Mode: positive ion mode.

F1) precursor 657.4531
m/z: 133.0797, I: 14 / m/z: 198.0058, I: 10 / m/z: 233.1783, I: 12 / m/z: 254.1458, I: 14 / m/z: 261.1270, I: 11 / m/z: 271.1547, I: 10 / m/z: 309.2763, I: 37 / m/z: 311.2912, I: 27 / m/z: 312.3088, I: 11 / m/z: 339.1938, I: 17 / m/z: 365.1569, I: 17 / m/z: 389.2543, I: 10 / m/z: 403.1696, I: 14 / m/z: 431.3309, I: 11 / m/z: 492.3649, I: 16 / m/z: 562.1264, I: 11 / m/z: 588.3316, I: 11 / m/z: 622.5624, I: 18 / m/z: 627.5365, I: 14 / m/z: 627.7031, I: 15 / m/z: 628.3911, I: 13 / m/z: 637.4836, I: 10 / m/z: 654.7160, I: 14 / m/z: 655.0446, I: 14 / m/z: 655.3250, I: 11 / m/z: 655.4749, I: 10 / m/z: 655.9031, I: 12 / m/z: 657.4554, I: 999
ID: Ion formula probably C34H66NaO10+. This ion alone may not settle the call. Elutes at 7.7 min.

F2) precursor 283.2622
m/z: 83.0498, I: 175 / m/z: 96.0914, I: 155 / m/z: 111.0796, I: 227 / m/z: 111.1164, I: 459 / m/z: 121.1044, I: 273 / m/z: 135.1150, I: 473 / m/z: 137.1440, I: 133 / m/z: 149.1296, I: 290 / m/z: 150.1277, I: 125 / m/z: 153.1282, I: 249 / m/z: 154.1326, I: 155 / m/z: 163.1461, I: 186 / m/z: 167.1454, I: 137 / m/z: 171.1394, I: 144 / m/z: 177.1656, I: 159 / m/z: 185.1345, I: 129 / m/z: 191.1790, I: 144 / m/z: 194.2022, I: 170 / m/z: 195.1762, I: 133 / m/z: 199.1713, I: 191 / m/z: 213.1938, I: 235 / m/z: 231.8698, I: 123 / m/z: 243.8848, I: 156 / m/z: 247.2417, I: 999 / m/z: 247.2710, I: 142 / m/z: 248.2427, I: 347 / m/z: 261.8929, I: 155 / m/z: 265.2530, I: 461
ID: Ion formula C18H35O2+; adduct and structure open. Much of the strong signal is not assigned to this ion. Elutes at 7.7 min.

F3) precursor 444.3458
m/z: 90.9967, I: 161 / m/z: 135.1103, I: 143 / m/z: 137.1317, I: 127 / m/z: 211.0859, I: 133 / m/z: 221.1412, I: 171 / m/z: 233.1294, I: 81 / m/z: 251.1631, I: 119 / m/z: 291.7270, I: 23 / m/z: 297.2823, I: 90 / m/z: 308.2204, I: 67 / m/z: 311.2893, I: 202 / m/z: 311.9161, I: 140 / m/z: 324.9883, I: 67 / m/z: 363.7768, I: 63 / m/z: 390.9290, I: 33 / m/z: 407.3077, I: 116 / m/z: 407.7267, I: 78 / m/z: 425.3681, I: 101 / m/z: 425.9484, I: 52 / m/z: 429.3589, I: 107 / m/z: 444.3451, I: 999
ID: Ion formula probably C28H46NO3+. A better scan would help confirm this. Elutes at 7.8 min.

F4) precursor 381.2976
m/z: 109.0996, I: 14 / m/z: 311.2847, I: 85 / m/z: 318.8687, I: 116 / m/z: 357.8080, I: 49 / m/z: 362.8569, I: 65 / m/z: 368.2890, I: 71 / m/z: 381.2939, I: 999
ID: Ion formula C21H42NaO4+; adduct and structure open. This ion alone may not settle the call. Elutes at 7.8 min.

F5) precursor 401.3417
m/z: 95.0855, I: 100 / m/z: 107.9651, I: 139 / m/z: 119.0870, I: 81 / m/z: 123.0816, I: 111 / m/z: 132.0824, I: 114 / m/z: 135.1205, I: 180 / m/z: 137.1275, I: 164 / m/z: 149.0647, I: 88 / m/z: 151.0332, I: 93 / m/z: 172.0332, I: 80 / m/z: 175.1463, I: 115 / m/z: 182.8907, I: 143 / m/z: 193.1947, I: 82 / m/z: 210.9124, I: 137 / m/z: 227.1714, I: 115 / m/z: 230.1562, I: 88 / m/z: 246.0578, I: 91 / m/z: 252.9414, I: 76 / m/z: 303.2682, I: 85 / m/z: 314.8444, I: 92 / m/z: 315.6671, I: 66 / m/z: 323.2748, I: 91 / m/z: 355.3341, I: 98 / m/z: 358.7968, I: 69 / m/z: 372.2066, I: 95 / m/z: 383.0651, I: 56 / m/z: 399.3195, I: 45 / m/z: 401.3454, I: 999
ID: Ion formula probably C27H45O2+. Elutes at 8.1 min.

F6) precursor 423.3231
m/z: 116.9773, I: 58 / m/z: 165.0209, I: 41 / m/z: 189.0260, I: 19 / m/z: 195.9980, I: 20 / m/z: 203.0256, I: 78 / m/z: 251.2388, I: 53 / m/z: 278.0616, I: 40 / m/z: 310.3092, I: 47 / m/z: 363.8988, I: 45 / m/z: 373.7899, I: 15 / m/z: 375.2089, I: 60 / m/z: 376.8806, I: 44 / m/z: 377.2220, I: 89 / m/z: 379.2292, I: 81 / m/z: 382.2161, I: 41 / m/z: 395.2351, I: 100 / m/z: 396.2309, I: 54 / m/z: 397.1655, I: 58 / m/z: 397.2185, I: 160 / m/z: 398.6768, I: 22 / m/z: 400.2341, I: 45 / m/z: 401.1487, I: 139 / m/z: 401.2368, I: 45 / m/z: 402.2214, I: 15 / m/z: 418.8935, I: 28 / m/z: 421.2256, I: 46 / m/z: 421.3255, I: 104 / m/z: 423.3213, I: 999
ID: Ion formula probably C27H44NaO2+. This ion alone may not settle the call. Elutes at 8.2 min.

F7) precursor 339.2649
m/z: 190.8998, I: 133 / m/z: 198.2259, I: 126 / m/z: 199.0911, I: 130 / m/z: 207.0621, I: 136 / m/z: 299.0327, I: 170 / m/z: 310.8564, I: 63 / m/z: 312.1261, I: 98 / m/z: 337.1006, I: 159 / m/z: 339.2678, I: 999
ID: Ion formula probably C22H36NaO+. This ion alone may not settle the call. Elutes at 8.2 min.

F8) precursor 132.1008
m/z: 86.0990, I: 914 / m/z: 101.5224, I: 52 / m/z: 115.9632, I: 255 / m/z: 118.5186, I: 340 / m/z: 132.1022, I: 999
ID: Ion formula C6H14NO2+; adduct and structure open. A better scan would help confirm this. Elutes at 8.4 min.

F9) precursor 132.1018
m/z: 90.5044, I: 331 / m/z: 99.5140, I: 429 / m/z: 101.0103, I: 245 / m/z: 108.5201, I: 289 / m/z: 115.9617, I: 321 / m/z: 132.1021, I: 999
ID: Ion formula C6H14NO2+; adduct and structure open. A better scan would help confirm this. Much of the strong signal is not assigned to this ion. Elutes at 8.7 min.

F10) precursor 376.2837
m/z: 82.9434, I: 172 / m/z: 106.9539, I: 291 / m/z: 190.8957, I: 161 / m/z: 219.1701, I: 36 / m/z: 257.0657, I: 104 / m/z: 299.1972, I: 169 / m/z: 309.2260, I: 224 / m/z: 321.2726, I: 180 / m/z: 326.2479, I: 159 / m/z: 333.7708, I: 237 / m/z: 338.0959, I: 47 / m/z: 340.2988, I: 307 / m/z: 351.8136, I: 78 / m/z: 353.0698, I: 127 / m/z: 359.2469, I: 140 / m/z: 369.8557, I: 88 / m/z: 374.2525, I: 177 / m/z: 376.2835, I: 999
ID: Ion formula probably C23H38NO3+. A better scan would help confirm this. Elutes at 8.7 min.

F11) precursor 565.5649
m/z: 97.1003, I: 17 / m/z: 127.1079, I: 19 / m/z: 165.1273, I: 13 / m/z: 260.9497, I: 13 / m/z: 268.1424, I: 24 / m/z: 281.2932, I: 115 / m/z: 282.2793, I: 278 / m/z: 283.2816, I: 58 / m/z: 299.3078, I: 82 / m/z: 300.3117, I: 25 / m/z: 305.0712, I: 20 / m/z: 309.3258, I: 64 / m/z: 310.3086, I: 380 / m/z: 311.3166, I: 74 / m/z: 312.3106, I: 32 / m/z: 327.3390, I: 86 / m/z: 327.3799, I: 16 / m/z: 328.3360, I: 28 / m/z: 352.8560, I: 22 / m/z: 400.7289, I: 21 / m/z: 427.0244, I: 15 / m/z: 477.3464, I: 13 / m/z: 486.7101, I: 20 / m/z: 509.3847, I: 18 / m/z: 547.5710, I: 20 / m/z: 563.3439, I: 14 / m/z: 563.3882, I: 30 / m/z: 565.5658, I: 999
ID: Likely N-[2-(hexadecanoylamino)ethyl]octadecanamide, CCCCCCCCCCCCCCCCCC(=O)NCCNC(=O)CCCCCCCCCCCCCCC or a close isomer (C36H72N2O2, [M+H]+). (p = 0.71). Elutes at 8.7 min.
Peak assignments: 97.1003 C7H13+; 281.2932 C18H37N2+; 282.2793 C18H36NO+; 299.3078 C18H39N2O+; 309.3258 C20H41N2+; 310.3086 C20H40NO+; 327.3390 C20H43N2O+; 565.5658 C36H73N2O2+ (precursor)
Structure candidates for C36H72N2O2 [M+H]+, most likely first: N-[2-(hexadecanoylamino)ethyl]octadecanamide, CCCCCCCCCCCCCCCCCC(=O)NCCNC(=O)CCCCCCCCCCCCCCC 71%; none of these 29%

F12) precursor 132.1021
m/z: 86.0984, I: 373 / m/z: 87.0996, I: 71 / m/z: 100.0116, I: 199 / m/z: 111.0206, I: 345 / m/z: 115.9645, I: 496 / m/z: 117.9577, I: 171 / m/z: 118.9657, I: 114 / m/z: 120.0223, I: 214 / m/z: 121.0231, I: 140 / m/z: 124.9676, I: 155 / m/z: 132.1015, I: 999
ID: Likely formula C6H13NO2 ([M+H]+, ion C6H14NO2+). Much of the strong signal is not assigned to this ion. Elutes at 8.8 min.

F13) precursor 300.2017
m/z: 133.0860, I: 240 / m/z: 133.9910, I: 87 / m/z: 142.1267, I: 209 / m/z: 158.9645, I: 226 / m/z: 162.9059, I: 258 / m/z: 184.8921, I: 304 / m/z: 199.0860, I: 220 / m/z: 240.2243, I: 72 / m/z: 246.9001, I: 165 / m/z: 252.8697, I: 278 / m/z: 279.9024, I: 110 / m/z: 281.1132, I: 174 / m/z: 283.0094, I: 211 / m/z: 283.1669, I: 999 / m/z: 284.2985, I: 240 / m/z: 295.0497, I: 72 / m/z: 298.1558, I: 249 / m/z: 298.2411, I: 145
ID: Ion formula probably C12H30NO7+. A better scan would help confirm this. Much of the strong signal is not assigned to this ion. Elutes at 8.8 min.

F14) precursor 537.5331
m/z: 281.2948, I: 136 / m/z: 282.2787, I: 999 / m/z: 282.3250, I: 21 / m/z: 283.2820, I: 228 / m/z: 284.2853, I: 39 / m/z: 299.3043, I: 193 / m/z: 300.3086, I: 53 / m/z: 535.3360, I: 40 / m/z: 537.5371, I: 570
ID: Tentatively N-[2-(hexadecanoylamino)ethyl]hexadecanamide, CCCCCCCCCCCCCCCC(=O)NCCNC(=O)CCCCCCCCCCCCCCC or a related isomer (C34H68N2O2, [M+H]+). (p = 0.67). Elutes at 8.9 min.
Peak assignments: 281.2948 C18H37N2+; 282.2787 C18H36NO+; 299.3043 C18H39N2O+; 537.5371 C34H69N2O2+ (precursor)
Structure candidates for C34H68N2O2 [M+H]+, most likely first: N-[2-(hexadecanoylamino)ethyl]hexadecanamide, CCCCCCCCCCCCCCCC(=O)NCCNC(=O)CCCCCCCCCCCCCCC 67%; none of these 33%

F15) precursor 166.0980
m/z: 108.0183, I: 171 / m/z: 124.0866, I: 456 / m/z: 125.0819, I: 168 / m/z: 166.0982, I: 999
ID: Likely formula C8H11N3O ([M+H]+, ion C8H12N3O+). A better scan would help confirm this. (p = 0.87). Elutes at 9.2 min.
Peak assignments: 108.0183 C4H2N3O+ loss of C4H10; 124.0866 C6H10N3+ loss of C2H2O; 166.0982 C8H12N3O+ (precursor)
Structure candidates for C8H11N3O [M+H]+, most likely first: N-(4,6-dimethylpyrimidin-2-yl)acetamide, CC(=O)Nc1nc(C)cc(C)n1 31%; N-(2,4-diaminophenyl)acetamide, CC(=O)Nc1ccc(N)cc1N 4%; none of these 65%

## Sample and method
Species: Homo sapiens
Mass spectrometer: maXis
Study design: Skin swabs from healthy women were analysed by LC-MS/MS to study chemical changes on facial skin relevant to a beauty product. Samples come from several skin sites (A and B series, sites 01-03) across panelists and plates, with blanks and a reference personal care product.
Clinical group: healthy
Extract: ethanol-water 1:1
Method: C18 reverse phase, ESI positive, maXis
Material: facial skin swab
Title: Shiseido skin samples
Repository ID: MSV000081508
